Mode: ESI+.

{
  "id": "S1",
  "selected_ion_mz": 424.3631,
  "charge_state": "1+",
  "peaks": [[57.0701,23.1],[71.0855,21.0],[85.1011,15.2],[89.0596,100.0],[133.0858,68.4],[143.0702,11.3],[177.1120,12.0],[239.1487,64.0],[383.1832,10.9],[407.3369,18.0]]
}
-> Tentatively Laureth-5, CCCCCCCCCCCCOCCOCCOCCOCCOCCO or a related isomer (C22H46O6, [M+NH4]+). Class: Organooxygen compounds. (p = 0.67). RT = 7.2 min.
Fragment ions: m/z 57.0701 C4H9+; m/z 71.0855 C5H11+; m/z 85.1011 C6H13+; m/z 143.0702 C7H11O3+; m/z 239.1487 C10H23O6+; m/z 407.3369 C22H47O6+
Chance of each structure for C22H46O6 [M+NH4]+: Laureth-5, CCCCCCCCCCCCOCCOCCOCCOCCOCCO (0.67); CCCCCC(C)CCCCCOCCOCCOCCOCCOCCO (0.07); CCCCCCCCC(C)CCOCCOCCOCCOCCOCCO (0.06); CCCCCCC(C)CCCCOCCOCCOCCOCCOCCO (0.03); not listed (0.17)

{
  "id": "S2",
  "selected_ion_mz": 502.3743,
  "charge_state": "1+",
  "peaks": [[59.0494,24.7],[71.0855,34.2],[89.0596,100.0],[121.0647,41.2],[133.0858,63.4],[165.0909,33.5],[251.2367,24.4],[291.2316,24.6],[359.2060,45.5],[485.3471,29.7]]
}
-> Tentatively CCCCCCCCCc1ccc(OCCOCCOCCOCCOCCOCCO)cc1 or a related isomer (C27H48O7, [M+NH4]+). (p = 0.51). RT = 7.2 min.
Fragment ions: m/z 59.0494 C3H7O+; m/z 71.0855 C5H11+; m/z 121.0647 C8H9O+; m/z 165.0909 C10H13O2+; m/z 251.2367 C17H31O+; m/z 359.2060 C18H31O7+; m/z 485.3471 C27H49O7+
Chance of each structure for C27H48O7 [M+NH4]+: CCCCCCCCCc1ccc(OCCOCCOCCOCCOCCOCCO)cc1 (0.19); CCCCCCC(C)(C)c1ccc(OCCOCCOCCOCCOCCOCCO)cc1 (0.06); CCCCCCCCCc1ccccc1OCCOCCOCCOCCOCCOCCO (0.03); not listed (0.72)

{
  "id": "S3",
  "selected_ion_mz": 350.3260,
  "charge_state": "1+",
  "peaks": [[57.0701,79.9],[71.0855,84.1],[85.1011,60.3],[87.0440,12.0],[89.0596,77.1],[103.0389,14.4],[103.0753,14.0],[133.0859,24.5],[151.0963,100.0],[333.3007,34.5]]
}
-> Tentatively 2-[2-(2-tridecoxyethoxy)ethoxy]ethanol, CCCCCCCCCCCCCOCCOCCOCCO or a related isomer (C19H40O4, [M+NH4]+). Class: Organooxygen compounds. (p = 0.56). RT = 7.3 min.
Fragment ions: m/z 57.0701 C4H9+; m/z 71.0855 C5H11+; m/z 85.1011 C6H13+; m/z 87.0440 C4H7O2+; m/z 103.0389 C4H7O3+; m/z 103.0753 C5H11O2+; m/z 151.0963 C6H15O4+; m/z 333.3007 C19H41O4+
Chance of each structure for C19H40O4 [M+NH4]+: 2-[2-(2-tridecoxyethoxy)ethoxy]ethanol, CCCCCCCCCCCCCOCCOCCOCCO (0.56); 2-[2-[2-(11-methyldodecoxy)ethoxy]ethoxy]ethanol, CC(C)CCCCCCCCCCOCCOCCOCCO (0.07); not listed (0.37)

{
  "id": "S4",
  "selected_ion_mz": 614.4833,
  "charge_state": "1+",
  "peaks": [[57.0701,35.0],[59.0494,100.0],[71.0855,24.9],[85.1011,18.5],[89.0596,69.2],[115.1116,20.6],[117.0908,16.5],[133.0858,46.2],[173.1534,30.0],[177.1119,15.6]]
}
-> Tentatively CCCCCCCCCCCCCOCCOCCOCCOCCOCCOCCOCCOCCOCCO or a related isomer (C31H64O10, [M+NH4]+). Class: Organooxygen compounds. (p = 0.52). RT = 7.3 min.
Fragment ions: m/z 57.0701 C4H9+; m/z 59.0494 C3H7O+; m/z 71.0855 C5H11+; m/z 85.1011 C6H13+; m/z 89.0596 C4H9O2+; m/z 115.1116 C7H15O+; m/z 117.0908 C6H13O2+; m/z 133.0858 C6H13O3+; m/z 173.1534 C10H21O2+; m/z 177.1119 C8H17O4+
Chance of each structure for C31H64O10 [M+NH4]+: CCCCCCCCCCCCCOCCOCCOCCOCCOCCOCCOCCOCCOCCO (0.09); CCCCCCCCCCOCC(C)OCC(C)OCC(C)OCCOCCOCCOCCOCCOCCO (0.07); CCCCCCCOCC(C)OCC(C)OCC(C)OCC(C)OCC(C)OCC(C)OCCOCCOCCO (in silico) (0.05); not listed (0.79)

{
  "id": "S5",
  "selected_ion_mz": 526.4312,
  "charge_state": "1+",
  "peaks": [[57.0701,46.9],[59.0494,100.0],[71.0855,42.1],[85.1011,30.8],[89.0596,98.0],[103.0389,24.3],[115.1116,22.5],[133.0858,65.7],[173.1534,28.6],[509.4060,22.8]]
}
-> Ion C27H60NO8+, likely [M+NH4]+ of C27H56O8; structure open. Class: Organooxygen compounds. (p = 0.75). RT = 7.3 min.
Fragment ions: m/z 57.0701 C4H9+; m/z 59.0494 C3H7O+; m/z 71.0855 C5H11+; m/z 85.1011 C6H13+; m/z 103.0389 C4H7O3+; m/z 115.1116 C7H15O+; m/z 173.1534 C10H21O2+; m/z 509.4060 C27H57O8+
Chance of each structure for C27H56O8 [M+NH4]+: CCCCCCCCCCCCCOCCOCCOCCOCCOCCOCCOCCO (0.25); CC(C)CCCCCCCCCCOCCOCCOCCOCCOCCOCCOCCO (0.10); not listed (0.65)

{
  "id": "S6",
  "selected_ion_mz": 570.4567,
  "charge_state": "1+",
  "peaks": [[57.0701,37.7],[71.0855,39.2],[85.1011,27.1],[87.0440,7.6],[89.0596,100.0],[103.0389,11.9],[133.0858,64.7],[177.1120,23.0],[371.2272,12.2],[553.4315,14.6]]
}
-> Tentatively CCCCCCCCCCCCCOCCOCCOCCOCCOCCOCCOCCOCCO or a related isomer (C29H60O9, [M+NH4]+). Class: Organooxygen compounds. (p = 0.52). RT = 7.3 min.
Fragment ions: m/z 57.0701 C4H9+; m/z 71.0855 C5H11+; m/z 85.1011 C6H13+; m/z 87.0440 C4H7O2+; m/z 89.0596 C4H9O2+; m/z 103.0389 C4H7O3+; m/z 133.0858 C6H13O3+; m/z 177.1120 C8H17O4+; m/z 371.2272 C16H35O9+; m/z 553.4315 C29H61O9+
Chance of each structure for C29H60O9 [M+NH4]+: CCCCCCCCCCCCCOCCOCCOCCOCCOCCOCCOCCOCCO (0.41); CC(C)CCCCCCCCCCOCCOCCOCCOCCOCCOCCOCCOCCO (0.10); not listed (0.49)

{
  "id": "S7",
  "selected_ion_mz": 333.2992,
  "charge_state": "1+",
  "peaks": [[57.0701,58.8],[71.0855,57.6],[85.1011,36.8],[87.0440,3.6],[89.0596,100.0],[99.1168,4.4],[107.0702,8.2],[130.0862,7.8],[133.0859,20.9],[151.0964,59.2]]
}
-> Tentatively 2-[2-(2-tridecoxyethoxy)ethoxy]ethanol, CCCCCCCCCCCCCOCCOCCOCCO or a related isomer (C19H40O4, [M+H]+). Class: Organooxygen compounds. (p = 0.64). RT = 7.5 min.
Fragment ions: m/z 57.0701 C4H9+; m/z 71.0855 C5H11+; m/z 85.1011 C6H13+; m/z 99.1168 C7H15+; m/z 107.0702 C4H11O3+; m/z 151.0964 C6H15O4+
Chance of each structure for C19H40O4 [M+H]+: 2-[2-(2-tridecoxyethoxy)ethoxy]ethanol, CCCCCCCCCCCCCOCCOCCOCCO (0.64); 2-[2-[2-(11-methyldodecoxy)ethoxy]ethoxy]ethanol, CC(C)CCCCCCCCCCOCCOCCOCCO (0.04); not listed (0.32)

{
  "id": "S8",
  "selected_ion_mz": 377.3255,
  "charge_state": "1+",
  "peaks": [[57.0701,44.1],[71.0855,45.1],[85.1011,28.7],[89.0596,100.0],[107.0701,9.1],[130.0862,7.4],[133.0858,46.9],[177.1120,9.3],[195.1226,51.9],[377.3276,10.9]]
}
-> Tentatively 2-[2-[2-(2-tridecoxyethoxy)ethoxy]ethoxy]ethanol, CCCCCCCCCCCCCOCCOCCOCCOCCO or a related isomer (C21H44O5, [M+H]+). Class: Organooxygen compounds. (p = 0.58). RT = 7.5 min.
Fragment ions: m/z 57.0701 C4H9+; m/z 71.0855 C5H11+; m/z 85.1011 C6H13+; m/z 107.0701 C4H11O3+; m/z 195.1226 C8H19O5+; m/z 377.3276 C21H45O5+ (precursor)
Chance of each structure for C21H44O5 [M+H]+: 2-[2-[2-(2-tridecoxyethoxy)ethoxy]ethoxy]ethanol, CCCCCCCCCCCCCOCCOCCOCCOCCO (0.58); not listed (0.42)

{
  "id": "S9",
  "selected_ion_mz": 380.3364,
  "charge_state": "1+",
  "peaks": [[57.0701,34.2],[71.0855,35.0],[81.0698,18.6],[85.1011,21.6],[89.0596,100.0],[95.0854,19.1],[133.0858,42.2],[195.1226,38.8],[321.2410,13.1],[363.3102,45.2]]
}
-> [M+NH4]+ of C20H42O5; probably 3,6,9,12-Tetraoxatetracosan-1-ol, CCCCCCCCCCCCOCCOCCOCCOCCO or a near isomer. Class: Organooxygen compounds. (p = 0.73). RT = 7.5 min.
Fragment ions: m/z 57.0701 C4H9+; m/z 71.0855 C5H11+; m/z 81.0698 C6H9+; m/z 85.1011 C6H13+; m/z 95.0854 C7H11+; m/z 195.1226 C8H19O5+; m/z 363.3102 C20H43O5+
Chance of each structure for C20H42O5 [M+NH4]+: 3,6,9,12-Tetraoxatetracosan-1-ol, CCCCCCCCCCCCOCCOCCOCCOCCO (0.73); 2-[2-[2-[2-(3-methylundecoxy)ethoxy]ethoxy]ethoxy]ethanol, CCCCCCCCC(C)CCOCCOCCOCCOCCO (0.03); not listed (0.24)

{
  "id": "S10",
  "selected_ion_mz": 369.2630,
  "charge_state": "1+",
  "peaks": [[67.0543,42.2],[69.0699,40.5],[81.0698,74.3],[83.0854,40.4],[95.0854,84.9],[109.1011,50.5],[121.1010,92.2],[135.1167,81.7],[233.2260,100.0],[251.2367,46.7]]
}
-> Ion formula probably C21H37O5+. (p = 0.73). RT = 7.5 min.
Fragment ions: m/z 67.0543 C5H7+; m/z 69.0699 C5H9+; m/z 81.0698 C6H9+; m/z 83.0854 C6H11+; m/z 95.0854 C7H11+; m/z 109.1011 C8H13+; m/z 121.1010 C9H13+; m/z 135.1167 C10H15+; m/z 233.2260 C17H29+; m/z 251.2367 C17H31O+

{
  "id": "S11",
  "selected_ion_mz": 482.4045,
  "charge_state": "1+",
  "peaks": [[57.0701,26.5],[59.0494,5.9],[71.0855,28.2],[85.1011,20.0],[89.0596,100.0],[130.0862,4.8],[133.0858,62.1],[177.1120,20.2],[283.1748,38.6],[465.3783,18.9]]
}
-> Ion C25H56NO7+, likely [M+NH4]+ of C25H52O7; structure open. Class: Organooxygen compounds. (p = 0.86). RT = 7.5 min.
Fragment ions: m/z 57.0701 C4H9+; m/z 59.0494 C3H7O+; m/z 71.0855 C5H11+; m/z 85.1011 C6H13+; m/z 283.1748 C12H27O7+; m/z 465.3783 C25H53O7+
Chance of each structure for C25H52O7 [M+NH4]+: CCCCCCCCCCCCCOCCOCCOCCOCCOCCOCCO (0.28); CCCCCCCCCCCC(C)OCCOCCOCCOCCOCCOCCO (in silico) (0.06); not listed (0.66)

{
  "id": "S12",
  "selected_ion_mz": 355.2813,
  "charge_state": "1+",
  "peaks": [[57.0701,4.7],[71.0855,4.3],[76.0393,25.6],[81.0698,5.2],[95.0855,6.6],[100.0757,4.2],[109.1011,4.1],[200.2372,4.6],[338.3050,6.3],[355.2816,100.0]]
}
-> Ion formula probably C19H40NaO4+. A better scan would help confirm this. RT = 7.5 min

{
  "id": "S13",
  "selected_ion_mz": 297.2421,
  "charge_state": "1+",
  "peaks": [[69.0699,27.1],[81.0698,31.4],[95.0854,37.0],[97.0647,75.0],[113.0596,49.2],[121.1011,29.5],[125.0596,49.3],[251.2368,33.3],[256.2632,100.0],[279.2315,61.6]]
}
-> Composition C18H33O3+; not identified further. (p = 1.00). RT = 7.5 min.
Fragment ions: m/z 69.0699 C5H9+; m/z 81.0698 C6H9+; m/z 95.0854 C7H11+; m/z 97.0647 C6H9O+; m/z 113.0596 C6H9O2+; m/z 121.1011 C9H13+; m/z 125.0596 C7H9O2+; m/z 251.2368 C17H31O+; m/z 279.2315 C18H31O2+

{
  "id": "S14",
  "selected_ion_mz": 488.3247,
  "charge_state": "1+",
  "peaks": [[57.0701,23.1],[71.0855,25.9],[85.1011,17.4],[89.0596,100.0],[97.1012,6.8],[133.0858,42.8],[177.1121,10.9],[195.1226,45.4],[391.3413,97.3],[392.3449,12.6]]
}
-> [M+NH4]+ of C22H46O8S; probably CCCCCCCCCCCCCCOCCOCCOCCOCCOS(=O)(=O)O or a near isomer. Class: Organic sulfuric acids and derivatives. (p = 0.72). RT = 7.5 min.
Fragment ions: m/z 57.0701 C4H9+; m/z 71.0855 C5H11+; m/z 85.1011 C6H13+; m/z 89.0596 C4H9O2+; m/z 97.1012 C7H13+; m/z 133.0858 C6H13O3+; m/z 177.1121 C8H17O4+; m/z 195.1226 C8H19O5+; m/z 391.3413 C22H47O5+
Chance of each structure for C22H46O8S [M+NH4]+: CCCCCCCCCCCCCCOCCOCCOCCOCCOS(=O)(=O)O (0.72); not listed (0.28)

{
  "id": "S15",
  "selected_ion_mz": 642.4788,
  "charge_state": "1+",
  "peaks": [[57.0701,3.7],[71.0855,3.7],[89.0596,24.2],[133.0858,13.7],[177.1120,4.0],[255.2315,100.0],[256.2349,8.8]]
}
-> Tentatively CCCCCCCCCCCCCC(=O)OCCOCCOCCOCCOCCOCCOCCOCCOCCO or a related isomer (C32H64O11, [M+NH4]+). Class: Fatty Acyls. (p = 0.68). RT = 7.6 min.
Fragment ions: m/z 89.0596 C4H9O2+; m/z 133.0858 C6H13O3+; m/z 255.2315 C16H31O2+
Chance of each structure for C32H64O11 [M+NH4]+: CCCCCCCCCCCCCC(=O)OCCOCCOCCOCCOCCOCCOCCOCCOCCO (0.68); not listed (0.32)

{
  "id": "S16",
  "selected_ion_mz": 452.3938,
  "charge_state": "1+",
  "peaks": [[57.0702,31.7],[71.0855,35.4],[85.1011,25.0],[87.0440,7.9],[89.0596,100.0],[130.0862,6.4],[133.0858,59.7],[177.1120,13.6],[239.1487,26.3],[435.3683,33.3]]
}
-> Tentatively CCCCCCCCCCCCCCOCCOCCOCCOCCOCCO or a related isomer (C24H50O6, [M+NH4]+). Class: Organooxygen compounds. (p = 0.54). RT = 7.6 min.
Fragment ions: m/z 57.0702 C4H9+; m/z 71.0855 C5H11+; m/z 85.1011 C6H13+; m/z 87.0440 C4H7O2+; m/z 239.1487 C10H23O6+; m/z 435.3683 C24H51O6+
Chance of each structure for C24H50O6 [M+NH4]+: CCCCCCCCCCCCCCOCCOCCOCCOCCOCCO (0.54); not listed (0.46)

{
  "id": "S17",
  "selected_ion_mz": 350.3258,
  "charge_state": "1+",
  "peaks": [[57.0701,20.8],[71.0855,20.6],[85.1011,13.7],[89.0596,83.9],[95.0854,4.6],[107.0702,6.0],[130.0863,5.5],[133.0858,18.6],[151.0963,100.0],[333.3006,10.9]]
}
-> Tentatively 2-[2-(2-tridecoxyethoxy)ethoxy]ethanol, CCCCCCCCCCCCCOCCOCCOCCO or a related isomer (C19H40O4, [M+NH4]+). Class: Organooxygen compounds. (p = 0.58). RT = 7.6 min.
Fragment ions: m/z 57.0701 C4H9+; m/z 71.0855 C5H11+; m/z 85.1011 C6H13+; m/z 95.0854 C7H11+; m/z 107.0702 C4H11O3+; m/z 151.0963 C6H15O4+; m/z 333.3006 C19H41O4+
Chance of each structure for C19H40O4 [M+NH4]+: 2-[2-(2-tridecoxyethoxy)ethoxy]ethanol, CCCCCCCCCCCCCOCCOCCOCCO (0.58); 2-[2-[2-(11-methyldodecoxy)ethoxy]ethoxy]ethanol, CC(C)CCCCCCCCCCOCCOCCOCCO (0.07); not listed (0.35)

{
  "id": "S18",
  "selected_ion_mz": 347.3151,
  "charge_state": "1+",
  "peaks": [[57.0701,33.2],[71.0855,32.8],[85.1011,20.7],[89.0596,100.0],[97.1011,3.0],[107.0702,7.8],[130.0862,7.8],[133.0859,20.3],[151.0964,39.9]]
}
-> [M+H]+ of C20H42O4; probably 2-[2-(2-tetradecoxyethoxy)ethoxy]ethanol, CCCCCCCCCCCCCCOCCOCCOCCO or a near isomer. Class: Organooxygen compounds. (p = 0.71). RT = 7.6 min.
Fragment ions: m/z 57.0701 C4H9+; m/z 71.0855 C5H11+; m/z 85.1011 C6H13+; m/z 107.0702 C4H11O3+; m/z 151.0964 C6H15O4+
Chance of each structure for C20H42O4 [M+H]+: 2-[2-(2-tetradecoxyethoxy)ethoxy]ethanol, CCCCCCCCCCCCCCOCCOCCOCCO (0.71); not listed (0.29)

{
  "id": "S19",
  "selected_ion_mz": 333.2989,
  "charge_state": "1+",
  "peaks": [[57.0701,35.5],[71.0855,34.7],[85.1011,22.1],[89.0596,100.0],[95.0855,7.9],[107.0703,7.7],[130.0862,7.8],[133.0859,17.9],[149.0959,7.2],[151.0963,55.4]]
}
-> Tentatively 2-[2-(2-tridecoxyethoxy)ethoxy]ethanol, CCCCCCCCCCCCCOCCOCCOCCO or a related isomer (C19H40O4, [M+H]+). Class: Organooxygen compounds. (p = 0.62). RT = 7.6 min.
Fragment ions: m/z 57.0701 C4H9+; m/z 71.0855 C5H11+; m/z 85.1011 C6H13+; m/z 95.0855 C7H11+; m/z 107.0703 C4H11O3+; m/z 151.0963 C6H15O4+
Chance of each structure for C19H40O4 [M+H]+: 2-[2-(2-tridecoxyethoxy)ethoxy]ethanol, CCCCCCCCCCCCCOCCOCCOCCO (0.62); 2-[2-[2-(11-methyldodecoxy)ethoxy]ethoxy]ethanol, CC(C)CCCCCCCCCCOCCOCCOCCO (0.04); not listed (0.34)

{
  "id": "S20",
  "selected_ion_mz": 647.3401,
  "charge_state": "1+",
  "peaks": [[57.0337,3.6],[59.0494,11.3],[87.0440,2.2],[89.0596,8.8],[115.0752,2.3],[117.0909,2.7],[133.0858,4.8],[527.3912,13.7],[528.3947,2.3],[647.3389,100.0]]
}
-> Low-mass fragments fit 133.0858 C6H13O3+, 117.0909 C6H13O2+, 115.0752 C6H11O2+, 89.0596 C4H9O2+, 87.0440 C4H7O2+, 59.0494 C3H7O+, 57.0337 C3H5O+. Possible markers: 133.0858 (polyethylene glycol unit), 89.0596 (polyethylene glycol unit). No confident formula. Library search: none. RT = 7.6 min

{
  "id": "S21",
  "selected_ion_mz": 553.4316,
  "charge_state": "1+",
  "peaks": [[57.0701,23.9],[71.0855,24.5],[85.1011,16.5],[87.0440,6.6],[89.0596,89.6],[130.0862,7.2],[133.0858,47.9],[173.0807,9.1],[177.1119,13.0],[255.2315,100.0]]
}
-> Ion C29H61O9+, likely [M+H]+ of C29H60O9; structure open. Class: Organooxygen compounds. (p = 0.83). RT = 7.6 min.
Fragment ions: m/z 57.0701 C4H9+; m/z 71.0855 C5H11+; m/z 85.1011 C6H13+; m/z 87.0440 C4H7O2+; m/z 89.0596 C4H9O2+; m/z 133.0858 C6H13O3+; m/z 173.0807 C8H13O4+; m/z 177.1119 C8H17O4+; m/z 255.2315 C16H31O2+
Chance of each structure for C29H60O9 [M+H]+: CCCCCCCCCCCCCOCCOCCOCCOCCOCCOCCOCCOCCO (0.28); not listed (0.72)

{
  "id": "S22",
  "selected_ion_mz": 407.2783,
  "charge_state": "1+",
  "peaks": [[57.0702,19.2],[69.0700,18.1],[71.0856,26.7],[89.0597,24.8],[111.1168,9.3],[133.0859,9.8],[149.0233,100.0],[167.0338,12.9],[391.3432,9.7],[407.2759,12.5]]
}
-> Ion C24H39O5+, likely [M+H]+ of C24H38O5; structure open. (p = 0.85). RT = 7.7 min.
Fragment ions: m/z 57.0702 C4H9+; m/z 69.0700 C5H9+; m/z 71.0856 C5H11+; m/z 111.1168 C8H15+; m/z 149.0233 C8H5O3+; m/z 167.0338 C8H7O4+; m/z 407.2759 C24H39O5+ (precursor)

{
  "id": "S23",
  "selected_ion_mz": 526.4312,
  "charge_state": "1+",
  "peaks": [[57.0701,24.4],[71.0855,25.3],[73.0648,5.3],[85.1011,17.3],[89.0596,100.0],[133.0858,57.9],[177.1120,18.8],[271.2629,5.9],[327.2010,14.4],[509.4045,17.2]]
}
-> Tentatively CCCCCCCCCCCCCOCCOCCOCCOCCOCCOCCOCCO or a related isomer (C27H56O8, [M+NH4]+). Class: Organooxygen compounds. (p = 0.68). RT = 7.7 min.
Fragment ions: m/z 57.0701 C4H9+; m/z 71.0855 C5H11+; m/z 73.0648 C4H9O+; m/z 85.1011 C6H13+; m/z 271.2629 C17H35O2+; m/z 327.2010 C14H31O8+; m/z 509.4045 C27H57O8+
Chance of each structure for C27H56O8 [M+NH4]+: CCCCCCCCCCCCCOCCOCCOCCOCCOCCOCCOCCO (0.68); CC(C)CCCCCCCCCCOCCOCCOCCOCCOCCOCCOCCO (0.04); not listed (0.28)

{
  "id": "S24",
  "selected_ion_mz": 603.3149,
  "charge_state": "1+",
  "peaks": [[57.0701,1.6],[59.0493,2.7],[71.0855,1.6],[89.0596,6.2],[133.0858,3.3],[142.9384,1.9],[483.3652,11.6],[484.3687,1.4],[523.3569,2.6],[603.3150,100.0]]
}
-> Mass differences fit SO3 to 523.3569. Low-mass fragments fit 133.0858 C6H13O3+, 89.0596 C4H9O2+, 71.0855 C5H11+, 59.0493 C3H7O+, 57.0701 C4H9+. Possible markers: 133.0858 (polyethylene glycol unit), 89.0596 (polyethylene glycol unit). No confident formula. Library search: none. RT = 7.7 min

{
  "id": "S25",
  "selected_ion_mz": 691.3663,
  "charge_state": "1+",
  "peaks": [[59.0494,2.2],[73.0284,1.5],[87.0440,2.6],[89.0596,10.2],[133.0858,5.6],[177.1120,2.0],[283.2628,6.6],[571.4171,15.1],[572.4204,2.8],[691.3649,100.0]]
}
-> Low-mass fragments fit 133.0858 C6H13O3+, 89.0596 C4H9O2+, 87.0440 C4H7O2+, 73.0284 C3H5O2+, 59.0494 C3H7O+. Possible markers: 133.0858 (polyethylene glycol unit), 89.0596 (polyethylene glycol unit). No confident formula. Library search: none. RT = 7.7 min

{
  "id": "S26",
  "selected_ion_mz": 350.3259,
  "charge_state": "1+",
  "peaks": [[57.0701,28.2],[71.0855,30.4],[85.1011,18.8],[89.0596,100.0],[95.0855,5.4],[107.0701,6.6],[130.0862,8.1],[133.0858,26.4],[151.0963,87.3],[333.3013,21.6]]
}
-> Tentatively 2-[2-(2-tridecoxyethoxy)ethoxy]ethanol, CCCCCCCCCCCCCOCCOCCOCCO or a related isomer (C19H40O4, [M+NH4]+). Class: Organooxygen compounds. (p = 0.57). RT = 7.8 min.
Fragment ions: m/z 57.0701 C4H9+; m/z 71.0855 C5H11+; m/z 85.1011 C6H13+; m/z 95.0855 C7H11+; m/z 107.0701 C4H11O3+; m/z 151.0963 C6H15O4+
Chance of each structure for C19H40O4 [M+NH4]+: 2-[2-(2-tridecoxyethoxy)ethoxy]ethanol, CCCCCCCCCCCCCOCCOCCOCCO (0.57); 2-[2-[2-(11-methyldodecoxy)ethoxy]ethoxy]ethanol, CC(C)CCCCCCCCCCOCCOCCOCCO (0.07); not listed (0.36)

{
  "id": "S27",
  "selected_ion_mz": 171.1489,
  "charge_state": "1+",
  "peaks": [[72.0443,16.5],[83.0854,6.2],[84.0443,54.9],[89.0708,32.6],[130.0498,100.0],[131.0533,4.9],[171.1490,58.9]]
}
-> Ion C9H19N2O+, likely [M+H]+ of C9H18N2O; structure open. (p = 0.80). RT = 7.9 min.
Fragment ions: m/z 72.0443 C3H6NO+; m/z 83.0854 C6H11+; m/z 84.0443 C4H6NO+; m/z 89.0708 C3H9N2O+; m/z 171.1490 C9H19N2O+ (precursor)
Chance of each structure for C9H18N2O [M+H]+: 3-Cyclohexyl-1,1-dimethylurea, CN(C)C(=O)NC1CCCCC1 (0.26); not listed (0.74)

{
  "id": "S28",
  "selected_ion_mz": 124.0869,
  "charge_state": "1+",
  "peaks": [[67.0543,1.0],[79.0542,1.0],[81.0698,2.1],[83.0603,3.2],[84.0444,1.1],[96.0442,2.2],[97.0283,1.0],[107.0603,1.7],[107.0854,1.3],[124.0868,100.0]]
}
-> Composition C6H10N3+; not identified further. RT = 8.0 min

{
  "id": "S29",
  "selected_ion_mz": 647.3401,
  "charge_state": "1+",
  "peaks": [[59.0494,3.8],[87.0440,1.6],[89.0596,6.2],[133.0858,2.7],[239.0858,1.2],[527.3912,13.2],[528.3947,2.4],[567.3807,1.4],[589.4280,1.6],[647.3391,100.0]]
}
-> Low-mass fragments fit 133.0858 C6H13O3+, 89.0596 C4H9O2+, 87.0440 C4H7O2+, 59.0494 C3H7O+. Possible markers: 133.0858 (polyethylene glycol unit), 89.0596 (polyethylene glycol unit). No confident formula. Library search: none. RT = 8.0 min

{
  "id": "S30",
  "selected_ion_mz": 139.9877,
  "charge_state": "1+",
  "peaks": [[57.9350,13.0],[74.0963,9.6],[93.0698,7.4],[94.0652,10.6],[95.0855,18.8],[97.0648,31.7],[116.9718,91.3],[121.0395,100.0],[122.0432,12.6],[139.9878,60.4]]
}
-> Reads as inorganic or metal-containing ion. A better scan would help confirm this. (p = 0.78). RT = 8.0 min

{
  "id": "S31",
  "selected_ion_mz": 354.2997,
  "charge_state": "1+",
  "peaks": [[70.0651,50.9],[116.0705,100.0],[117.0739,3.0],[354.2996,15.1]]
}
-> [M+H]+ of C21H39NO3; probably N-Palmitoyl proline, CCCCCCCCCCCCCCCC(=O)N1CCCC1C(=O)O or a near isomer. Class: Carboxylic acids and derivatives. (p = 0.79). RT = 8.1 min.
Fragment ions: m/z 70.0651 C4H8N+; m/z 116.0705 C5H10NO2+; m/z 354.2996 C21H40NO3+ (precursor)
Chance of each structure for C21H39NO3 [M+H]+: N-Palmitoyl proline, CCCCCCCCCCCCCCCC(=O)N1CCCC1C(=O)O (0.79); not listed (0.21)

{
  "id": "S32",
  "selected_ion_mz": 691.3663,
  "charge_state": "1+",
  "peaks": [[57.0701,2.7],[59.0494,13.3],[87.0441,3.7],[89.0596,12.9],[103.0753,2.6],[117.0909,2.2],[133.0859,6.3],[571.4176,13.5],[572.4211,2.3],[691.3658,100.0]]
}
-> Low-mass fragments fit 133.0859 C6H13O3+, 117.0909 C6H13O2+, 103.0753 C5H11O2+, 89.0596 C4H9O2+, 87.0441 C4H7O2+, 59.0494 C3H7O+, 57.0701 C4H9+. Possible markers: 133.0859 (polyethylene glycol unit), 89.0596 (polyethylene glycol unit). No confident formula. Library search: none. RT = 8.1 min

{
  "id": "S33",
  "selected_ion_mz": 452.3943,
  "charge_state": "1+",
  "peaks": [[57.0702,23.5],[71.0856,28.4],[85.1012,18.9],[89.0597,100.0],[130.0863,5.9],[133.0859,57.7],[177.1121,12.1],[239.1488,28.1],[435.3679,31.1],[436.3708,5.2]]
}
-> Tentatively CCCCCCCCCCCCCCOCCOCCOCCOCCOCCO or a related isomer (C24H50O6, [M+NH4]+). Class: Organooxygen compounds. (p = 0.55). RT = 8.1 min.
Fragment ions: m/z 57.0702 C4H9+; m/z 71.0856 C5H11+; m/z 85.1012 C6H13+; m/z 239.1488 C10H23O6+; m/z 435.3679 C24H51O6+
Chance of each structure for C24H50O6 [M+NH4]+: CCCCCCCCCCCCCCOCCOCCOCCOCCOCCO (0.55); not listed (0.45)

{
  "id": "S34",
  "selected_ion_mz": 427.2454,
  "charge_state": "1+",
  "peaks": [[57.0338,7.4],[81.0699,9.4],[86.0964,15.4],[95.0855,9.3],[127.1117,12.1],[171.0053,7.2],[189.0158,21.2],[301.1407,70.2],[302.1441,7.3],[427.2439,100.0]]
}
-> Low-mass fragments fit 127.1117 C8H15O+, 95.0855 C7H11+, 86.0964 C5H12N+, 81.0699 C6H9+, 57.0338 C3H5O+. Possible markers: 86.0964 (leucine or isoleucine immonium). No confident formula. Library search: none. RT = 8.1 min

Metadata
Source given for the study: built environment
MS platform: Q Exactive
Preparation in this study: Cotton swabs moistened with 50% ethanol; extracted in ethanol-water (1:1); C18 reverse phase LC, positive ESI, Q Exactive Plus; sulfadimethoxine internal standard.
Setting: research building
Material: metal surface swab
Extract: 50% ethanol
Surface location: door_handle_lab
Method: C18 positive ESI Q Exactive Plus
Data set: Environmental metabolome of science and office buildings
